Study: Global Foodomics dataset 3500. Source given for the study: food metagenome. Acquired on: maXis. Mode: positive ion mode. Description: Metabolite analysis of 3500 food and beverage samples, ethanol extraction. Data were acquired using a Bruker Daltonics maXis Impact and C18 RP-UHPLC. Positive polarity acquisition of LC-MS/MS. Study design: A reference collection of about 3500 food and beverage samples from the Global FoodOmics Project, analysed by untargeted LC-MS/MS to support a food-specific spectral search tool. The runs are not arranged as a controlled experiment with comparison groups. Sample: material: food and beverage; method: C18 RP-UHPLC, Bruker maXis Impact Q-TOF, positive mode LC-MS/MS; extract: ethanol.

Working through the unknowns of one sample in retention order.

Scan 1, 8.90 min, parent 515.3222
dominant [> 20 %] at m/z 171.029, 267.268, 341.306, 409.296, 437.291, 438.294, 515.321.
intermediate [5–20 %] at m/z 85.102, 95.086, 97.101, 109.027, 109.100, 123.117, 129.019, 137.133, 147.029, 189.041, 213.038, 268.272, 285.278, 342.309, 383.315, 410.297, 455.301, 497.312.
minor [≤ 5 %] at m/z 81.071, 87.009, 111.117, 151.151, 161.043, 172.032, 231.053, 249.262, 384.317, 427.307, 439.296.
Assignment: Ion formula probably C27H47O9+.
Fragment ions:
  515.321 precursor
  497.312 C27H45O8+ (loss of H2O)
  455.301 C25H43O7+ (loss of C2H4O2)
  437.291 C25H41O6+ (loss of C2H6O3)
  409.296 C24H41O5+
  383.315 C23H43O4+
  341.306 C21H41O3+
  267.268 C18H35O+
  171.029 C7H7O5+
  147.029 C5H7O5+
  137.133 C10H17+
  129.019 C5H5O4+
  123.117 C9H15+
  111.117 C8H15+
  109.100 C8H13+
  97.101 C7H13+
  95.086 C7H11+
  85.102 C6H13+

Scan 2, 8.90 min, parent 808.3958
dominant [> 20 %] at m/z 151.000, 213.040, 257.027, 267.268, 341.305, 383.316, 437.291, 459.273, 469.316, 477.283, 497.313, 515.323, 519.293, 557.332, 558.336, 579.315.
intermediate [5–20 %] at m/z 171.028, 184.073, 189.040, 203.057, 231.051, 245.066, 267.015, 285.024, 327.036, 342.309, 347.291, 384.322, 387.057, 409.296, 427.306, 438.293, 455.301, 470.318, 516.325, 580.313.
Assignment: Likely formula C37H58O18 ([M+NH4]+, ion C37H62NO18+). This ion alone may not settle the call.
Fragment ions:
  580.313 C30H46NO10+
  579.315 C31H47O10+
  557.332 C29H49O10+
  515.323 C27H47O9+
  497.313 C27H45O8+
  477.283 C27H41O7+
  469.316 C26H45O7+
  459.273 C27H39O6+
  455.301 C25H43O7+
  437.291 C25H41O6+
  427.306 C24H43O6+
  409.296 C24H41O5+
  387.057 C15H15O12+
  383.316 C23H43O4+
  341.305 C21H41O3+
  327.036 C13H11O10+
  285.024 C11H9O9+
  267.268 C18H35O+
  267.015 C11H7O8+
  245.066 C10H13O7+
  231.051 C9H11O7+
  213.040 C9H9O6+
  189.040 C7H9O6+
  184.073 C9H12O4+•
  171.028 C7H7O5+

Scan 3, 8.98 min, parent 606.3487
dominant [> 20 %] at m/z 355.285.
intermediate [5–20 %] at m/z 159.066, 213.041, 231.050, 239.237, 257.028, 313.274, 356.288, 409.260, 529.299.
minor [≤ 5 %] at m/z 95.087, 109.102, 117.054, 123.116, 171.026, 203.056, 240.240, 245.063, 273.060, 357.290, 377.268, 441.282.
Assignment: Likely formula C29H48O12 ([M+NH4]+, ion C29H52NO12+). This ion alone may not settle the call.
Fragment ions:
  409.260 C23H37O6+
  355.285 C21H39O4+
  313.274 C19H37O3+
  239.237 C16H31O+
  231.050 C9H11O7+
  159.066 C7H11O4+
  117.054 C5H9O3+
  109.102 C8H13+

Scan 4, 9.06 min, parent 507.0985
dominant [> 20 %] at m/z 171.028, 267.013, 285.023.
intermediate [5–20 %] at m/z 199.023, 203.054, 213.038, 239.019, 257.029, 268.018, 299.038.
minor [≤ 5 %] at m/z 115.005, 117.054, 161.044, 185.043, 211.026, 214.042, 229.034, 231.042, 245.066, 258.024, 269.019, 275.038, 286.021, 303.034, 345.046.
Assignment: Likely formula C19H22O16 ([M+H]+, ion C19H23O16+).
Fragment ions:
  267.013 C11H7O8+
  257.029 C10H9O8+
  239.019 C10H7O7+
  171.028 C7H7O5+

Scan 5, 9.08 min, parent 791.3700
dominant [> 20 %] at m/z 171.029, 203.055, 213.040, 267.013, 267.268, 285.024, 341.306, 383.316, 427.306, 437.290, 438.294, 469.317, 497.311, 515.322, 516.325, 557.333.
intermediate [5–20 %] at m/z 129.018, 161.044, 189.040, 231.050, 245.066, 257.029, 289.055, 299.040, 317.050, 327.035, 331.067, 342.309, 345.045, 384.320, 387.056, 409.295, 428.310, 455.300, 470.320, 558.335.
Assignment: Tentatively CCCCCCCCCCCCCCCCCC(=O)OCC(COC(=O)C(OC(C)=O)C(OC(C)=O)C(=O)O)OC(=O)C(OC(C)=O)C(OC(C)=O)C(=O)O or a related isomer (C37H58O18, [M+H]+).
Ranked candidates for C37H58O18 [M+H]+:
  CCCCCCCCCCCCCCCCCC(=O)OCC(COC(=O)C(OC(C)=O)C(OC(C)=O)C(=O)O)OC(=O)C(OC(C)=O)C(OC(C)=O)C(=O)O: 56%
  something else: 44%
Fragment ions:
  557.333 C29H49O10+
  515.322 C27H47O9+
  497.311 C27H45O8+
  469.317 C26H45O7+
  455.300 C25H43O7+
  437.290 C25H41O6+
  427.306 C24H43O6+
  409.295 C24H41O5+
  387.056 C15H15O12+
  383.316 C23H43O4+
  345.045 C13H13O11+
  341.306 C21H41O3+
  331.067 C13H15O10+
  327.035 C13H11O10+
  317.050 C12H13O10+
  299.040 C12H11O9+
  289.055 C11H13O9+
  285.024 C11H9O9+
  267.268 C18H35O+
  267.013 C11H7O8+
  257.029 C10H9O8+
  245.066 C10H13O7+
  231.050 C9H11O7+
  213.040 C9H9O6+
  203.055 C8H11O6+
  189.040 C7H9O6+
  171.029 C7H7O5+
  161.044 C6H9O5+
  129.018 C5H5O4+

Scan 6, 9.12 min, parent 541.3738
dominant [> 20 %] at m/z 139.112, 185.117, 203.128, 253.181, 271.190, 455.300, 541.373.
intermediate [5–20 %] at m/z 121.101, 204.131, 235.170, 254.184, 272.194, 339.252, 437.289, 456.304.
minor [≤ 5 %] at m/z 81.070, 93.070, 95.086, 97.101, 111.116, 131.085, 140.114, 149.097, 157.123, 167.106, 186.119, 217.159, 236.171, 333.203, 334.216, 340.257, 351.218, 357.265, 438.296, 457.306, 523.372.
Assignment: Ion formula probably C30H53O8+.
Fragment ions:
  541.373 precursor
  455.300 C25H43O7+ (loss of C5H10O)
  437.289 C25H41O6+
  351.218 C20H31O5+
  339.252 C20H35O4+
  271.190 C15H27O4+
  253.181 C15H25O3+
  235.170 C15H23O2+
  203.128 C10H19O4+
  185.117 C10H17O3+
  149.097 C10H13O+
  139.112 C9H15O+
  121.101 C9H13+
  97.101 C7H13+

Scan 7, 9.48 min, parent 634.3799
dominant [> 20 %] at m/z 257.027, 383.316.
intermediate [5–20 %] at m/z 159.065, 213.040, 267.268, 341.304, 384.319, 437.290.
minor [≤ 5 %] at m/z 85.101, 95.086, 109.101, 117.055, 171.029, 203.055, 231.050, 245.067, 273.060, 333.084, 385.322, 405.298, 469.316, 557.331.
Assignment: Likely formula C31H52O12 ([M+NH4]+, ion C31H56NO12+).
Ranked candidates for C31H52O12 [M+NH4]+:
  CCCCCCCCCCCCCCCCCC(=O)OCC(COC(=O)C(OC(C)=O)C(OC(C)=O)C(=O)O)OC(C)=O: 45%
  CCCCCCCCCCCCCCCCCC(=O)OCC(COC(C)=O)OC(=O)C(OC(C)=O)C(OC(C)=O)C(=O)O (in silico): 3%
  something else: 52%
Fragment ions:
  557.331 C29H49O10+ (loss of C2H7NO2)
  437.290 C25H41O6+
  405.298 C25H41O4+
  383.316 C23H43O4+
  341.304 C21H41O3+
  267.268 C18H35O+
  213.040 C9H9O6+
  159.065 C7H11O4+
  117.055 C5H9O3+

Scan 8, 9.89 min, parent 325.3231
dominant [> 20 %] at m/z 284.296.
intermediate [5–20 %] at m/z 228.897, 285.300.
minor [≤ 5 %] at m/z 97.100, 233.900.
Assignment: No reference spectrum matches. Ranked ion formulas (unconfirmed): C20H41N2O+ 0.12.
